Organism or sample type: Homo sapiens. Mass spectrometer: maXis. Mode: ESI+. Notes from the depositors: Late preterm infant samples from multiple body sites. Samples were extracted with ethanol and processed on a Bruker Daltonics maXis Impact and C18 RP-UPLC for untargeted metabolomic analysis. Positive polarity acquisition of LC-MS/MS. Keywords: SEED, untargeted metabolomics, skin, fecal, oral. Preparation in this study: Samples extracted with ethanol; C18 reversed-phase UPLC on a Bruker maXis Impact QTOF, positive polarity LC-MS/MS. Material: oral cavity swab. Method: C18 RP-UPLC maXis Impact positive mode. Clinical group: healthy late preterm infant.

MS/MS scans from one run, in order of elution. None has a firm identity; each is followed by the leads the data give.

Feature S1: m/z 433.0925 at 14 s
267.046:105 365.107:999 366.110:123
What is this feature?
Ranked ion formulas (unconfirmed): C19H22NaO8S+ 0.37.

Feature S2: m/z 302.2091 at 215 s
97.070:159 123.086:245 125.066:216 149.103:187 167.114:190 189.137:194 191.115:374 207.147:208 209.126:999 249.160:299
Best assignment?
No annotation.

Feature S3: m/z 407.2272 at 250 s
107.056:109 147.090:98 149.071:98[C8H9N2O+] 251.139:999 252.141:123 285.082:102 293.152:218[C15H21N2O4+] 405.211:207 405.246:142 407.227:616[C18H32N4NaO5+ precursor]
Annotation?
Likely formula C18H32N4O5 ([M+Na]+, ion C18H32N4NaO5+). Class: Carboxylic acids and derivatives. This ion alone may not settle the call.

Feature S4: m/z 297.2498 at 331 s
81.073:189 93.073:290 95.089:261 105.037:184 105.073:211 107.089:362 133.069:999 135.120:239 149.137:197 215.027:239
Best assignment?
No confident match or formula.

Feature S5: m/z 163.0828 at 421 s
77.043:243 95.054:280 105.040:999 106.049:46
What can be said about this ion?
Ranked ion formulas (unconfirmed): C4H11N4O3+ 0.12.
